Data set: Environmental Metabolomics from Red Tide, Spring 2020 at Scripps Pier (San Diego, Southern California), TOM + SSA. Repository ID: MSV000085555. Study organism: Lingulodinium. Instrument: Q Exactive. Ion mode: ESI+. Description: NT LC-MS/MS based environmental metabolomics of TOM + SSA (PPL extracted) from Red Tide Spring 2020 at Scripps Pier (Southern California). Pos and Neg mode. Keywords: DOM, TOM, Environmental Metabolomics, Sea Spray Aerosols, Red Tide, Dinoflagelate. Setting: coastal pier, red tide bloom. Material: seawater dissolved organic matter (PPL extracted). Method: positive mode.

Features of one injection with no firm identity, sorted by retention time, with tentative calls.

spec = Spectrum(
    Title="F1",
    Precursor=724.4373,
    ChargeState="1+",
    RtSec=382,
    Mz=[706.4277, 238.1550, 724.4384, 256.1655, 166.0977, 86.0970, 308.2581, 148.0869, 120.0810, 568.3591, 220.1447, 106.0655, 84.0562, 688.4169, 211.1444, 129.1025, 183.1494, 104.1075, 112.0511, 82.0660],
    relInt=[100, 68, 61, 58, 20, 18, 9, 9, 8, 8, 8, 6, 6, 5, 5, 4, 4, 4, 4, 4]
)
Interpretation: Precursor loses H2O to 706.4277. Tentative formulas, best first: C37H62N3O11+ (score 0.76, explains 97%). Top candidate: [M+H]+ of C37H61N3O11. If C37H62N3O11+: peaks explained: 706.4277 C37H60N3O10+, 688.4169 C37H58N3O9+, 568.3591 C29H50N3O8+, 308.2581 C19H34NO2+, 256.1655 C12H22N3O3+, 238.1550 C12H20N3O2+, 220.1447 C12H18N3O+, 211.1444 C11H19N2O2+, 183.1494 C10H19N2O+, 166.0977 C8H12N3O+, 148.0869 C8H10N3+, 129.1025 C6H13N2O+, 120.0810 C8H10N+, 112.0511 C4H6N3O+, 106.0655 C7H8N+, 104.1075 C5H14NO+, 86.0970 C5H12N+, 84.0562 C3H6N3+, 82.0660 C5H8N+.

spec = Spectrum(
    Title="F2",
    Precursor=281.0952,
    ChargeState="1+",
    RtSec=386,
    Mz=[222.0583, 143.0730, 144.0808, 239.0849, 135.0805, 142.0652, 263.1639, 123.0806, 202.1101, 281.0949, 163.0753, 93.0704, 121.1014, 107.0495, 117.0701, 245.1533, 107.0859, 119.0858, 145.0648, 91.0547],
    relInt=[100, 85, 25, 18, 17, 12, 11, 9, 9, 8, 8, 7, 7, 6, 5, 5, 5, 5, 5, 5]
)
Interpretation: Likely formula C13H16N2O3S ([M+H]+, ion C13H17N2O3S+).
Possible structures for C13H16N2O3S [M+H]+ (probability): 0.43 N-[2-(5-methylsulfonyl-1H-indol-3-yl)ethyl]acetamide, CC(=O)NCCc1c[nH]c2ccc(S(C)(=O)=O)cc12; 0.57 none of these
Peak assignments: 91.0547 C7H7+; 93.0704 C7H9+; 107.0495 C7H7O+; 107.0859 C8H11+; 117.0701 C9H9+; 119.0858 C9H11+; 121.1014 C9H13+; 123.0806 C8H11O+; 135.0805 C9H11O+; 142.0652 C10H8N+; 143.0730 C10H9N+•; 144.0808 C10H10N+; 145.0648 C10H9O+; 163.0753 C10H11O2+; 222.0583 C11H12NO2S+ (loss of C2H5NO); 239.0849 C11H15N2O2S+ (loss of C2H2O); 281.0949 C13H17N2O3S+ precursor

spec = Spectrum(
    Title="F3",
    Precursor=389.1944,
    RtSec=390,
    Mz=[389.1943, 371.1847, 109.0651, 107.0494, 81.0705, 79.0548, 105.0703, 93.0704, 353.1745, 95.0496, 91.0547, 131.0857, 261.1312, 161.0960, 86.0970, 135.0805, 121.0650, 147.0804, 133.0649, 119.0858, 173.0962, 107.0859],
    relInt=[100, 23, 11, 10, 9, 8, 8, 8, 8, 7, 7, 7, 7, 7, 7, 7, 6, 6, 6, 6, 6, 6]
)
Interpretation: Precursor loses H2O to 371.1847, 2 H2O to 353.1745. Low-mass fragments fit 135.0805 C9H11O+, 131.0857 C10H11+, 121.0650 C8H9O+, 119.0858 C9H11+, 109.0651 C7H9O+, 107.0859 C8H11+, 107.0494 C7H7O+, 105.0703 C8H9+, 95.0496 C6H7O+, 93.0704 C7H9+, 91.0547 C7H7+, 86.0970 C5H12N+, 79.0548 C6H7+.

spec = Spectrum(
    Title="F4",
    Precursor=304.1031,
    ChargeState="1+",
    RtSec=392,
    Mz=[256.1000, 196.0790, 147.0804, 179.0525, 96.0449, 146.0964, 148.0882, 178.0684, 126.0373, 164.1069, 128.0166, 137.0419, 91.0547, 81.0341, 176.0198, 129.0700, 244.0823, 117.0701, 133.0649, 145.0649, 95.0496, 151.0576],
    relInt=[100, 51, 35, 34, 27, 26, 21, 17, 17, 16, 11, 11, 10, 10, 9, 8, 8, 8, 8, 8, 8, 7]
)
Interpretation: Likely formula C13H21NO3S2 ([M+H]+, ion C13H22NO3S2+).
Peak assignments: 81.0341 C5H5O+; 91.0547 C7H7+; 95.0496 C6H7O+; 96.0449 C5H6NO+; 117.0701 C9H9+; 126.0373 C6H8NS+; 128.0166 C5H6NOS+; 129.0700 C10H9+; 133.0649 C9H9O+; 137.0419 C8H9S+; 145.0649 C10H9O+; 146.0964 C10H12N+; 147.0804 C10H11O+; 148.0882 C10H12O+•; 151.0576 C9H11S+; 164.1069 C10H14NO+; 176.0198 C6H10NOS2+; 178.0684 C10H12NS+; 179.0525 C10H11OS+; 196.0790 C10H14NOS+; 244.0823 C11H18NOS2+ (loss of C2H4O2); 256.1000 C12H18NO3S+ (loss of CH4S)

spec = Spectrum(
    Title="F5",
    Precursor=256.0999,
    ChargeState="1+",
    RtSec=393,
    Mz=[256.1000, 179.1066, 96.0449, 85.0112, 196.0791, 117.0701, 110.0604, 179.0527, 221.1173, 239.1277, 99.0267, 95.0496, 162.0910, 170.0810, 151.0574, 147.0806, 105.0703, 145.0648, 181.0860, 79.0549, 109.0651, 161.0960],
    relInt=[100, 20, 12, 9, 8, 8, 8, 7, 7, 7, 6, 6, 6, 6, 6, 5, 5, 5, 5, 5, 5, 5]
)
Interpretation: Likely formula C12H17NO3S ([M+H]+, ion C12H18NO3S+).
Peak assignments: 79.0549 C6H7+; 85.0112 C4H5S+; 95.0496 C6H7O+; 96.0449 C5H6NO+; 99.0267 C5H7S+; 105.0703 C8H9+; 109.0651 C7H9O+; 110.0604 C6H8NO+; 117.0701 C9H9+; 145.0648 C10H9O+; 147.0806 C10H11O+; 151.0574 C9H11S+; 161.0960 C11H13O+ (loss of CH5NO2S); 162.0910 C10H12NO+ (loss of C2H6O2S); 170.0810 C8H12NO3+ (loss of C4H6S); 179.0527 C10H11OS+ (loss of C2H7NO2); 179.1066 C11H15O2+ (loss of CH3NOS); 181.0860 C10H13O3+ (loss of C2H5NS); 196.0791 C10H14NOS+ (loss of C2H4O2); 256.1000 C12H18NO3S+ precursor

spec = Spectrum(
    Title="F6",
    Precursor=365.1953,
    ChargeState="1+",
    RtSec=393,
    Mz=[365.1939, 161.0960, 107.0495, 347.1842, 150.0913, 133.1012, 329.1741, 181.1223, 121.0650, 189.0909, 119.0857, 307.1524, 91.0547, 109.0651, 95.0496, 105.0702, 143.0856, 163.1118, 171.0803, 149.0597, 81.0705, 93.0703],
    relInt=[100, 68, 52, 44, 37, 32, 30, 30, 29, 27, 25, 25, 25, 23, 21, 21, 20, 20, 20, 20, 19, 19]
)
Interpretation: Precursor loses 2 H2O to 329.1741. Low-mass fragments fit 171.0803 C12H11O+, 163.1118 C11H15O+, 150.0913 C9H12NO+, 143.0856 C11H11+, 133.1012 C10H13+, 121.0650 C8H9O+, 119.0857 C9H11+, 109.0651 C7H9O+, 107.0495 C7H7O+, 105.0702 C8H9+, 95.0496 C6H7O+, 93.0703 C7H9+, 91.0547 C7H7+, 81.0705 C6H9+.

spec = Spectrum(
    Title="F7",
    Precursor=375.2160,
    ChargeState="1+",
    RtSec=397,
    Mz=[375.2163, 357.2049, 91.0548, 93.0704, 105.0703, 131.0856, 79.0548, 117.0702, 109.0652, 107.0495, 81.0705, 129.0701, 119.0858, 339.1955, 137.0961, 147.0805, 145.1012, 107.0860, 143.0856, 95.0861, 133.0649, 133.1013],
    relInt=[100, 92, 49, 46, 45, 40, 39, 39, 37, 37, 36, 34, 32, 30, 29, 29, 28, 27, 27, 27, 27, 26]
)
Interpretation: The ion is C22H31O5+.
Peak assignments: 79.0548 C6H7+; 81.0705 C6H9+; 91.0548 C7H7+; 93.0704 C7H9+; 95.0861 C7H11+; 105.0703 C8H9+; 107.0495 C7H7O+; 107.0860 C8H11+; 109.0652 C7H9O+; 117.0702 C9H9+; 119.0858 C9H11+; 129.0701 C10H9+; 131.0856 C10H11+; 133.0649 C9H9O+; 133.1013 C10H13+; 137.0961 C9H13O+; 143.0856 C11H11+; 145.1012 C11H13+; 147.0805 C10H11O+; 339.1955 C22H27O3+ (loss of 2 H2O); 375.2163 C22H31O5+ precursor

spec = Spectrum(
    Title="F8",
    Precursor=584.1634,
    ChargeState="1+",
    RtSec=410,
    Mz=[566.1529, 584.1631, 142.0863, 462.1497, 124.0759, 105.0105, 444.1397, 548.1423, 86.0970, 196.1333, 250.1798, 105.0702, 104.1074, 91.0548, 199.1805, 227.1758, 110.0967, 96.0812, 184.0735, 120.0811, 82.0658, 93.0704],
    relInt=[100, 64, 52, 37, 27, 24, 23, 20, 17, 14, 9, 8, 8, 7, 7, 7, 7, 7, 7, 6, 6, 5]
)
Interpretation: Precursor loses H2O to 566.1529, 2 H2O to 548.1423. Tentative formulas, best first: C29H27N3NaO9+ (score 0.70, explains 94%). Top candidate: [M+Na]+ of C29H27N3O9. If C29H27N3NaO9+: fragments: 566.1529 C29H25N3NaO8+, 196.1333 C11H18NO2+, 184.0735 C10H11NNaO+, 142.0863 C7H12NO2+, 124.0759 C7H10NO+, 120.0811 C8H10N+, 110.0967 C7H12N+, 105.0702 C8H9+, 104.1074 C5H14NO+, 96.0812 C6H10N+, 93.0704 C7H9+, 91.0548 C7H7+, 86.0970 C5H12N+, 82.0658 C5H8N+.
